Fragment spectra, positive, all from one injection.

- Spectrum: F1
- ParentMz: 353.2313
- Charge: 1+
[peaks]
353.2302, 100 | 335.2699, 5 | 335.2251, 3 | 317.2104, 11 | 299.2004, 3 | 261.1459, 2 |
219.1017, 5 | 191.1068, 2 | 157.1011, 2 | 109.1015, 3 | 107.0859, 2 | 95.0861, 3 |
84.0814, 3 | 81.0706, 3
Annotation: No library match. No formula scored well. Neutral losses: 2 H2O to 317.2104, 3 H2O to 299.2004. Low-mass fragments fit 157.1011 C12H13+, 109.1015 C8H13+, 107.0859 C8H11+, 95.0861 C7H11+, 84.0814 C5H10N+, 81.0706 C6H9+. Retention 6.1 min.

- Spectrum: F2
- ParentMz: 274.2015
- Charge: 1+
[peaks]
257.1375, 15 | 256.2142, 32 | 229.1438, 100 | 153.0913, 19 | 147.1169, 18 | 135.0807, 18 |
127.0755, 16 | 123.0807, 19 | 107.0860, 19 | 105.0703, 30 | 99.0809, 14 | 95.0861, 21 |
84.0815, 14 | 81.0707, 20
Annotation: Tentative composition C14H28NO4+. A better scan would help confirm this. Retention 5.8 min.
Fragment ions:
  81.0707 = C6H9+
  84.0815 = C5H10N+
  95.0861 = C7H11+
  99.0809 = C6H11O+
  105.0703 = C8H9+
  107.0860 = C8H11+
  123.0807 = C8H11O+
  127.0755 = C7H11O2+
  135.0807 = C9H11O+
  147.1169 = C11H15+
  229.1438 = C12H21O4+

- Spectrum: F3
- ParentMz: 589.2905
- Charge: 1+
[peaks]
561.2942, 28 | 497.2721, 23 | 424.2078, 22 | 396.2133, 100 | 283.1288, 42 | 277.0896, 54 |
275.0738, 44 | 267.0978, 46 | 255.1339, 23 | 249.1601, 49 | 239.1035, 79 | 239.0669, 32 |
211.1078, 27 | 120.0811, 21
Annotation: Tentative composition C29H41N4O9+. Retention 5.7 min.
Fragment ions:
  120.0811 = C8H10N+
  211.1078 = C10H15N2O3+
  239.0669 = C10H11N2O5+
  239.1035 = C11H15N2O4+
  249.1601 = C14H21N2O2+
  255.1339 = C12H19N2O4+
  267.0978 = C12H15N2O5+
  277.0896 = C21H11N+•
  283.1288 = C13H19N2O5+
  396.2133 = C19H30N3O6+
  424.2078 = C20H30N3O7+
  561.2942 = C28H41N4O8+

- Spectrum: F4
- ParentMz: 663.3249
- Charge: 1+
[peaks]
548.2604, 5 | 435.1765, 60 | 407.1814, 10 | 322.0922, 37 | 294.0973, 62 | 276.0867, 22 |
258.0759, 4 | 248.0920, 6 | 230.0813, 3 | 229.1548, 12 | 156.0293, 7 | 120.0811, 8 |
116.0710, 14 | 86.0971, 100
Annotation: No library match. No formula scored well. Low-mass fragments fit 120.0811 C8H10N+, 116.0710 C5H10NO2+, 86.0971 C5H12N+. Retention 5.9 min.

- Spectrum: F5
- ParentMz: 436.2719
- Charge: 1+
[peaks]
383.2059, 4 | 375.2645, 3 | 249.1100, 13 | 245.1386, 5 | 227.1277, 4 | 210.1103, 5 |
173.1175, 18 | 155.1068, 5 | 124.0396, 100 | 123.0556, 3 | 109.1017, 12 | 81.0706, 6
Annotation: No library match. Candidate ion formulas, none certain: C23H39N3O3P+ 0.12; C21H42NO6S+ 0.11. Low-mass fragments fit 124.0396 C6H6NO2+, 109.1017 C8H13+, 81.0706 C6H9+. Retention 6.0 min.

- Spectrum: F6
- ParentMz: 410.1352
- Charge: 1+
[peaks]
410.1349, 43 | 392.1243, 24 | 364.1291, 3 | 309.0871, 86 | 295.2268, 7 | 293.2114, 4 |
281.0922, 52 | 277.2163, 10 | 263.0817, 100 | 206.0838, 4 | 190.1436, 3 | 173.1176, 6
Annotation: Likely formula C21H19N3O6 ([M+H]+, ion C21H20N3O6+). Retention 5.9 min.
Fragment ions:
  263.0817 = C16H11N2O2+
  281.0922 = C16H13N2O3+
  309.0871 = C17H13N2O4+
  392.1243 = C21H18N3O5+
  410.1349 = C21H20N3O6+ precursor
Possible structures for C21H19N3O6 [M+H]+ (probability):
  CC(O)C(NC(=O)c1cc2c([nH]c3ccccc32)c(-c2ccc(CO)o2)n1)C(=O)O (in silico) 15%
  other 85%

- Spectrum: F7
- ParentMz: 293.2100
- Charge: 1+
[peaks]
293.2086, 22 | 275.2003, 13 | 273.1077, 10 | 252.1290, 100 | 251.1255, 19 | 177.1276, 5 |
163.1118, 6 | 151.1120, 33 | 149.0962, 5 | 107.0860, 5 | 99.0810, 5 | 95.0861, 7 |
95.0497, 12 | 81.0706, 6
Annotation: The ion is C18H29O3+. Some main peaks are unassigned, so the spectrum may be mixed. Retention 5.8 min.

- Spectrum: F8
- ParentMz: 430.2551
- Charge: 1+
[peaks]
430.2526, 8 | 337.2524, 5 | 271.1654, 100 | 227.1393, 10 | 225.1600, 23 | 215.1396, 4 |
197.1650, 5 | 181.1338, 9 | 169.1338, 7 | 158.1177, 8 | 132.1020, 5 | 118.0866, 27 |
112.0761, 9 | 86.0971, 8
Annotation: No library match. Candidate ion formulas, none certain: C20H36N3O7+ 0.45. Low-mass fragments fit 118.0866 C5H12NO2+, 112.0761 C6H10NO+, 86.0971 C5H12N+. Retention 5.9 min.

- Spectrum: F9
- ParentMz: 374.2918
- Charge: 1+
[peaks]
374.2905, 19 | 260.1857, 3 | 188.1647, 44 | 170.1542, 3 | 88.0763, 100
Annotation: Likely formula C20H39NO5 ([M+H]+, ion C20H40NO5+). Retention 5.8 min.
Fragment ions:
  88.0763 = C4H10NO+
  188.1647 = C10H22NO2+
  374.2905 = C20H40NO5+ precursor

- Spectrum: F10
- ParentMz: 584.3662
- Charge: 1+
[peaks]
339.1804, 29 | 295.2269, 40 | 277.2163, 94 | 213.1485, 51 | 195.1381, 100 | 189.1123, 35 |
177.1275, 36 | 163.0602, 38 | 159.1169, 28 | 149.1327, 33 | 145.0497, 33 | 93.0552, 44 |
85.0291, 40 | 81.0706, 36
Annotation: Likely formula C27H50O12 ([M+NH4]+, ion C27H54NO12+). Retention 5.7 min.
Fragment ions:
  81.0706 = C6H9+
  85.0291 = C4H5O2+
  93.0552 = C3H9O3+
  145.0497 = C6H9O4+
  149.1327 = C11H17+
  159.1169 = C12H15+
  163.0602 = C6H11O5+
  177.1275 = C12H17O+
  189.1123 = C9H17O4+
  195.1381 = C12H19O2+
  213.1485 = C12H21O3+
  277.2163 = C18H29O2+
  295.2269 = C18H31O3+

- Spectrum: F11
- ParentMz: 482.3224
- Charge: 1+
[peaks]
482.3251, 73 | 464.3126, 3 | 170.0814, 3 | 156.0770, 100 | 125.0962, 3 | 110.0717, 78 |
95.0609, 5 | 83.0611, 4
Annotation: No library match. Candidate ion formulas, none certain: C25H44N3O6+ 0.83. Top candidate: [M+H]+ of C25H43N3O6. Under C25H44N3O6+: main product ions: 156.0770 C6H10N3O2+, 110.0717 C5H8N3+, 95.0609 C5H7N2+. Retention 5.9 min.

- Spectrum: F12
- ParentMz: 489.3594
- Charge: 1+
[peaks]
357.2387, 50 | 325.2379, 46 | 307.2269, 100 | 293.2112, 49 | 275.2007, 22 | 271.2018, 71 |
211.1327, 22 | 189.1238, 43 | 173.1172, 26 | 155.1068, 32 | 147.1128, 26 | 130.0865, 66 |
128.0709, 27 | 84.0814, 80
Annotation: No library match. No formula scored well. Low-mass fragments fit 147.1128 C6H15N2O2+, 130.0865 C6H12NO2+, 128.0709 C6H10NO2+, 84.0814 C5H10N+. Retention 5.9 min.

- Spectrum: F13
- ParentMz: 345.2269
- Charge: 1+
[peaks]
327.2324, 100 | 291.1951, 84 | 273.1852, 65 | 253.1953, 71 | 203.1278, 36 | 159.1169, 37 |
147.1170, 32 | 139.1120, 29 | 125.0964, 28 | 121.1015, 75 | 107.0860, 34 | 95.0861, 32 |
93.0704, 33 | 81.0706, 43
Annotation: Tentative composition C18H33O6+. Another ion of the same compound would help confirm this. Retention 6.0 min.
Fragment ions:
  81.0706 = C6H9+
  93.0704 = C7H9+
  95.0861 = C7H11+
  107.0860 = C8H11+
  121.1015 = C9H13+
  125.0964 = C8H13O+
  139.1120 = C9H15O+
  147.1170 = C11H15+
  159.1169 = C12H15+
  203.1278 = C10H19O4+
  273.1852 = C18H25O2+
  291.1951 = C18H27O3+

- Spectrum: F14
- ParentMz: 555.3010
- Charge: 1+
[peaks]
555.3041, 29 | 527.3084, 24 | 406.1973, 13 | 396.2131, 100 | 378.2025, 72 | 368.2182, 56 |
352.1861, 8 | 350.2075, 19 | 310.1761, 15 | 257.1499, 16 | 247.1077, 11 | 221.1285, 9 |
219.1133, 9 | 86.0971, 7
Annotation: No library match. No formula scored well. Neutral losses: CO to 527.3084. Low-mass fragments fit 86.0971 C5H12N+. Retention 6.1 min.

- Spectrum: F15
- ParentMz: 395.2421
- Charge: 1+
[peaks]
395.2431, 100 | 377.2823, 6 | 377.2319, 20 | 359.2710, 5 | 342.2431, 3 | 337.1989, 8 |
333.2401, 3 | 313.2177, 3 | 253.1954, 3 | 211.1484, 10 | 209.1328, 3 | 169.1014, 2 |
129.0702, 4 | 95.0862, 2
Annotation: Tentative composition C20H36NaO6+. A better scan would help confirm this. Retention 6.0 min.
Fragment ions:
  95.0862 = C7H11+
  129.0702 = C10H9+
  169.1014 = C13H13+
  209.1328 = C16H17+
  211.1484 = C16H19+
  253.1954 = C19H25+
  333.2401 = C19H34NaO3+
  337.1989 = C17H30NaO5+
  377.2319 = C20H34NaO5+
  395.2431 = C20H36NaO6+ precursor

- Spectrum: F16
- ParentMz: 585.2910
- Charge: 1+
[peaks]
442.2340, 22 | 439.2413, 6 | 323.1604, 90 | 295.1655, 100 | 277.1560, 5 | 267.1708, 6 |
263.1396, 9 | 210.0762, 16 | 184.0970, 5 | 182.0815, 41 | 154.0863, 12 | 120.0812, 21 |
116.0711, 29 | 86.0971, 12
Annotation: Likely formula C30H40N4O8 ([M+H]+, ion C30H41N4O8+). Retention 6.0 min.
Fragment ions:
  86.0971 = C5H12N+
  116.0711 = C5H10NO2+
  120.0812 = C8H10N+
  154.0863 = C8H12NO2+
  182.0815 = C9H12NO3+
  184.0970 = C9H14NO3+
  210.0762 = C10H12NO4+
  263.1396 = C14H19N2O3+
  267.1708 = C14H23N2O3+
  277.1560 = C15H21N2O3+
  295.1655 = C15H23N2O4+
  323.1604 = C16H23N2O5+
  442.2340 = C24H32N3O5+

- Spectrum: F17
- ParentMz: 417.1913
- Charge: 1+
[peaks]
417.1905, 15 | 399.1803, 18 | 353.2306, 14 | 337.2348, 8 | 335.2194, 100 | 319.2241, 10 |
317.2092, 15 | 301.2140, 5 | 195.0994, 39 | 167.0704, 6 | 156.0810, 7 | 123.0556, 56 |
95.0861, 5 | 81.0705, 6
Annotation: Tentative composition C18H34NaO7S+. Another ion of the same compound would help confirm this. Retention 6.2 min.
Fragment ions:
  81.0705 = C6H9+
  95.0861 = C7H11+
  167.0704 = C9H11O3+
  195.0994 = C9H16NaO3+
  319.2241 = C18H32NaO3+
  335.2194 = C18H32NaO4+
  337.2348 = C18H34NaO4+
  353.2306 = C18H34NaO5+
  399.1803 = C18H32NaO6S+
  417.1905 = C18H34NaO7S+ precursor

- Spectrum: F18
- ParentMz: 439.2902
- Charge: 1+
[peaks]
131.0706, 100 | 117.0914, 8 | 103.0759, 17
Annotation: Likely formula C21H42O9 ([M+H]+, ion C21H43O9+). Likely class: Organooxygen compounds. Retention 6.0 min.
Fragment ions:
  103.0759 = C5H11O2+
  117.0914 = C6H13O2+
  131.0706 = C6H11O3+
Possible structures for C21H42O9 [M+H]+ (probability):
  CC(O)COC(C)COC(C)COC(C)COC(C)COC(C)COC(C)C(=O)O (in silico) 15%
  CC(O)COC(C)COC(C)COC(C)COC(C)COC(C)COCCC(=O)O 9%
  other 76%

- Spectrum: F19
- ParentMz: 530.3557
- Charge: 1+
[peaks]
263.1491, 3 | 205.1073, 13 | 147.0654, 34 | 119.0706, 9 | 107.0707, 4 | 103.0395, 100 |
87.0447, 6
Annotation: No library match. Candidate ion formulas, none certain: C24H52NO11+ 0.08. Low-mass fragments fit 119.0706 C5H11O3+, 103.0395 C4H7O3+, 87.0447 C4H7O2+. Retention 5.9 min.

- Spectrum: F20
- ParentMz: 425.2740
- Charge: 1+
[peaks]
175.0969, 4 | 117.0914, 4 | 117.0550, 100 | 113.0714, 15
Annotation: Tentative composition C20H41O9+. A better scan would help confirm this. Retention 5.7 min.
Fragment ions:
  117.0550 = C5H9O3+

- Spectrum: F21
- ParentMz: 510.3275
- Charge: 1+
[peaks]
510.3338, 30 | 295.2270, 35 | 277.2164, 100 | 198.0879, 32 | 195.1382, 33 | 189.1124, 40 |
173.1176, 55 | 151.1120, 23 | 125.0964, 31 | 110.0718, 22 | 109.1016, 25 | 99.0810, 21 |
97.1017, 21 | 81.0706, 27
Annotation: Likely formula C24H44O10 ([M+NH4]+, ion C24H48NO10+). Retention 5.8 min.
Fragment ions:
  81.0706 = C6H9+
  97.1017 = C7H13+
  99.0810 = C6H11O+
  109.1016 = C8H13+
  125.0964 = C8H13O+
  151.1120 = C10H15O+
  173.1176 = C9H17O3+
  189.1124 = C9H17O4+
  195.1382 = C12H19O2+
  277.2164 = C18H29O2+
  510.3338 = C24H48NO10+ precursor

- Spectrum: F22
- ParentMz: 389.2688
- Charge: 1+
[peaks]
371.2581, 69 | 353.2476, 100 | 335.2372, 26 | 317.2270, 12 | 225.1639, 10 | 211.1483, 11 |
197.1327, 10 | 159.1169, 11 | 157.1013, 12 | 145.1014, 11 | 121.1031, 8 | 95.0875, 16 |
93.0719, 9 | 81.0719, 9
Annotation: The ion is C24H37O4+. Likely class: Steroids and steroid derivatives. A better scan would help confirm this. Retention 5.7 min.
Fragment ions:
  145.1014 = C11H13+
  157.1013 = C12H13+
  159.1169 = C12H15+
  197.1327 = C15H17+
  211.1483 = C16H19+
  225.1639 = C17H21+
  317.2270 = C24H29+
  335.2372 = C24H31O+
  353.2476 = C24H33O2+
  371.2581 = C24H35O3+

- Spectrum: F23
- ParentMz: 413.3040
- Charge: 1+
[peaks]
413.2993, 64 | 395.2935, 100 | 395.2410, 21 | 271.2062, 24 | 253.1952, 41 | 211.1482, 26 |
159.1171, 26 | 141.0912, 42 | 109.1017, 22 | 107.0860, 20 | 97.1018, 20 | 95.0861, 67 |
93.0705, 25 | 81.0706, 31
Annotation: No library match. No formula scored well. Neutral losses: H2O to 395.2935. Low-mass fragments fit 159.1171 C12H15+, 141.0912 C8H13O2+, 109.1017 C8H13+, 107.0860 C8H11+, 97.1018 C7H13+, 95.0861 C7H11+, 93.0705 C7H9+, 81.0706 C6H9+. Retention 6.0 min.

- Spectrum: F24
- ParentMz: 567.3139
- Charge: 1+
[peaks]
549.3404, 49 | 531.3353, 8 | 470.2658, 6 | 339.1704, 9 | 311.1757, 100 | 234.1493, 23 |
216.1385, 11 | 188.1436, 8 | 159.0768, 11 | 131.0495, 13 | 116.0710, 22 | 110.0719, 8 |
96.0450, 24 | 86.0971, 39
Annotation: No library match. No formula scored well. Low-mass fragments fit 159.0768 C6H11N2O3+, 116.0710 C5H10NO2+, 96.0450 C5H6NO+, 86.0971 C5H12N+. Retention 5.7 min.

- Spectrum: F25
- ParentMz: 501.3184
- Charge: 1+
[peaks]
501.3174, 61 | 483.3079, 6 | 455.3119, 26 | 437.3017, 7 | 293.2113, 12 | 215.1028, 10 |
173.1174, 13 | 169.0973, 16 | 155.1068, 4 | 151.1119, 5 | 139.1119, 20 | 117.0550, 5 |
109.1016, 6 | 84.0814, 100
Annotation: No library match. Candidate ion formulas, none certain: C25H45N2O8+ 0.80. Top candidate: [M+H]+ of C25H44N2O8. Under C25H45N2O8+: fragments: 483.3079 C25H43N2O7+, 455.3119 C24H43N2O6+, 437.3017 C24H41N2O5+, 293.2113 C18H29O3+, 215.1028 C9H15N2O4+, 173.1174 C9H17O3+, 169.0973 C8H13N2O2+, 155.1068 C9H15O2+, 151.1119 C10H15O+, 139.1119 C9H15O+, 117.0550 C5H9O3+, 109.1016 C8H13+, 84.0814 C5H10N+. Retention 6.1 min.

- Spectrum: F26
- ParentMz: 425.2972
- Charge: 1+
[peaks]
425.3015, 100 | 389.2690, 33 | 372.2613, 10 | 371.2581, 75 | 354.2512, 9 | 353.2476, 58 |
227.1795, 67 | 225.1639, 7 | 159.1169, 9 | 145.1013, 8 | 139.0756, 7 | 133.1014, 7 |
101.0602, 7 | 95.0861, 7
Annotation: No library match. No formula scored well. Low-mass fragments fit 159.1169 C12H15+, 145.1013 C11H13+, 133.1014 C10H13+, 101.0602 C5H9O2+, 95.0861 C7H11+. Retention 6.1 min.

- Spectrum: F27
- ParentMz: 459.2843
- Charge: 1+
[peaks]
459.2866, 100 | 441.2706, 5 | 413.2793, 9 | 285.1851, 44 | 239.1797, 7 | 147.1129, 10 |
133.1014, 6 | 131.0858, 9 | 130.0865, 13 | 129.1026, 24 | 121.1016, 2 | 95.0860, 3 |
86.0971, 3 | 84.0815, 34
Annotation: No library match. Candidate ion formulas, none certain: C26H39N2O5+ 0.76. Top candidate: [M+H]+ of C26H38N2O5. Under C26H39N2O5+: fragments: 413.2793 C25H37N2O3+, 285.1851 C19H25O2+, 239.1797 C18H23+, 147.1129 C6H15N2O2+, 133.1014 C10H13+, 131.0858 C10H11+, 130.0865 C6H12NO2+, 129.1026 C6H13N2O+, 121.1016 C9H13+, 95.0860 C7H11+, 86.0971 C5H12N+, 84.0815 C5H10N+. Neutral losses: CH2O2 to 413.2793. Retention 5.9 min.

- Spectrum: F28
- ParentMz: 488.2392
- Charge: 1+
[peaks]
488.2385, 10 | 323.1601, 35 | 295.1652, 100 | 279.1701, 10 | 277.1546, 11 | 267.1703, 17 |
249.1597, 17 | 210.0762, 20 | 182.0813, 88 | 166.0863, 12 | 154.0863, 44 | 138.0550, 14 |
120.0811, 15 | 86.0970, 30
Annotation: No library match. Candidate ion formulas, none certain: C25H34N3O7+ 0.75. Top candidate: [M+H]+ of C25H33N3O7. Under C25H34N3O7+: peaks explained: 323.1601 C16H23N2O5+, 295.1652 C15H23N2O4+, 279.1701 C15H23N2O3+, 277.1546 C15H21N2O3+, 267.1703 C14H23N2O3+, 249.1597 C14H21N2O2+, 210.0762 C10H12NO4+, 182.0813 C9H12NO3+, 166.0863 C9H12NO2+, 154.0863 C8H12NO2+, 138.0550 C7H8NO2+, 120.0811 C8H10N+, 86.0970 C5H12N+. Retention 6.1 min.

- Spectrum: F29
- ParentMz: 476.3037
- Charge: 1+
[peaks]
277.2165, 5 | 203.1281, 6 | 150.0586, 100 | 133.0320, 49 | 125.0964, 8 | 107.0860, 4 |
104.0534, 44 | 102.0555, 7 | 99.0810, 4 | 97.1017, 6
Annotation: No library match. Candidate ion formulas, none certain: C24H46NO6S+ 0.79. Under C24H46NO6S+: main product ions: 277.2165 C18H29O2+, 203.1281 C10H19O4+, 150.0586 C5H12NO2S+, 133.0320 C5H9O2S+, 125.0964 C8H13O+, 104.0534 C4H10NS+, 102.0555 C4H8NO2+, 97.1017 C7H13+. Retention 5.8 min.

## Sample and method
Organism: Mus musculus
Mass spectrometer: Q Exactive
Study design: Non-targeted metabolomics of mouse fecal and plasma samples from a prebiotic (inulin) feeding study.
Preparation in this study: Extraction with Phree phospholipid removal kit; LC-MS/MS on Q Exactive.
Extract: Phree phospholipid removal kit
Treatment: inulin prebiotic
Material: feces
Data set: Plasma and Fecal Samples
Tags: metabolomics, plasma
